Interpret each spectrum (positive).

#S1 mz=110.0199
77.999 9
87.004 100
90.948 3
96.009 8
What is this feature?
Reads as magnesium adduct ion (MgC2H4N3O+). This scan alone may not settle the call. Confidence 0.90. RT = 373 s

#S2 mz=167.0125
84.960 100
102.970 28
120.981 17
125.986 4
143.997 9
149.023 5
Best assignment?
Reads as inorganic or metal-containing ion. Confidence 0.80. RT = 367 s

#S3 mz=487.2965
263.046 40 C13H12O4P+
319.109 50 C17H20O4P+
375.172 100 C21H28O4P+
431.234 20 C25H36O4P+ (loss of C4H8)
What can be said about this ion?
Tentatively CC(C)(C)c1cc2c(c(C(C)(C)C)c1)OP(=O)(O)Oc1c(cc(C(C)(C)C)cc1C(C)(C)C)C2 (C29H43O4P, [M+H]+). Confidence 0.54. RT = 368 s.
Structure candidates for C29H43O4P [M+H]+, most likely first: 0.54 CC(C)(C)c1cc2c(c(C(C)(C)C)c1)OP(=O)(O)Oc1c(cc(C(C)(C)C)cc1C(C)(C)C)C2; 0.04 CC(C)(C)c1ccc2c(C(C)(C)C)c1Cc1c(C(C)(C)C)ccc(c1C(C)(C)C)OP(=O)(O)O2; 0.04 COP1(=O)Oc2c(cc(C(C)(C)C)cc2C(C)(C)C)-c2cc(C(C)(C)C)cc(C(C)(C)C)c2O1; 0.04 CC(C)(C)c1cc2c(c(C(C)(C)C)c1)Cc1c(cc(C(C)(C)C)cc1C(C)(C)C)OP(=O)(O)O2; 0.34 not listed

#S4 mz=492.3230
251.046 45 C12H12O4P+
307.109 58 C16H20O4P+
363.172 100 C20H28O4P+
419.234 42 C24H36O4P+ (loss of C4H11N)
475.297 15 C28H44O4P+ (loss of NH3)
Annotation?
Tentatively bis(2,4-ditert-butylphenyl) hydrogen phosphate, CC(C)(C)c1ccc(OP(=O)(O)Oc2ccc(C(C)(C)C)cc2C(C)(C)C)c(C(C)(C)C)c1 (C28H43O4P, [M+NH4]+). Class: Organic phosphoric acids and derivatives. Confidence 0.64. RT = 380 s.
Structure candidates for C28H43O4P [M+NH4]+, most likely first: 0.64 bis(2,4-ditert-butylphenyl) hydrogen phosphate, CC(C)(C)c1ccc(OP(=O)(O)Oc2ccc(C(C)(C)C)cc2C(C)(C)C)c(C(C)(C)C)c1; 0.04 bis(2,6-ditert-butylphenyl) hydrogen phosphate, CC(C)(C)c1cccc(C(C)(C)C)c1OP(=O)(O)Oc1c(C(C)(C)C)cccc1C(C)(C)C; 0.03 bis(3,5-ditert-butylphenyl) hydrogen phosphate, CC(C)(C)c1cc(OP(=O)(O)Oc2cc(C(C)(C)C)cc(C(C)(C)C)c2)cc(C(C)(C)C)c1; 0.29 not listed

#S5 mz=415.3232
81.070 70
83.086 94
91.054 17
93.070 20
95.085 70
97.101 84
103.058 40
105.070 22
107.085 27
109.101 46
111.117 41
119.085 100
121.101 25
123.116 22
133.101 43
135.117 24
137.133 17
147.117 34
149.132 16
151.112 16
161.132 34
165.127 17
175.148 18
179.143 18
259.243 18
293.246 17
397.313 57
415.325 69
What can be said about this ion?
Tentative composition C23H44NO5+. The selected precursor is its M+1 isotope peak. Confidence 0.72. RT = 375 s

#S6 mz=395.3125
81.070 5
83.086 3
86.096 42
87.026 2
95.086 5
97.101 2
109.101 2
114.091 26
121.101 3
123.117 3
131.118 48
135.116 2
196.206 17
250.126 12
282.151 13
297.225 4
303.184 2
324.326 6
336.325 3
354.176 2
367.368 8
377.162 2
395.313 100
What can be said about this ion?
Low-mass fragments fit 131.118 C6H15N2O+, 123.117 C9H15+, 121.101 C9H13+, 114.091 C6H12NO+, 109.101 C8H13+, 95.086 C7H11+, 86.096 C5H12N+, 83.086 C6H11+, 81.070 C6H9+. Commonly read as 86.096 (leucine or isoleucine immonium), though other structures fit. RT = 367 s

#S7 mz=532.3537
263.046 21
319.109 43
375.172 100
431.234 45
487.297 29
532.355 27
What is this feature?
Mass differences fit C2H7N to 487.297. Ranked ion formulas (unconfirmed): C31H51NO4P+ 0.38. RT = 363 s

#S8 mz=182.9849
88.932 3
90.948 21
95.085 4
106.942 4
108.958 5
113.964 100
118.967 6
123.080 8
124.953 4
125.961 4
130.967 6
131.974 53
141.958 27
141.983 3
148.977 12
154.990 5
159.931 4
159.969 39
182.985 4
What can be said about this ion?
Reads as inorganic or metal-containing ion. Confidence 0.80. RT = 373 s

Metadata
Sample origin: Homo sapiens
Mass spectrometer: Q Exactive
Run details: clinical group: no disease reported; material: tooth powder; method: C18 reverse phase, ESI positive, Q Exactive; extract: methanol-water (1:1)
Dataset: phase2 1000 teeth
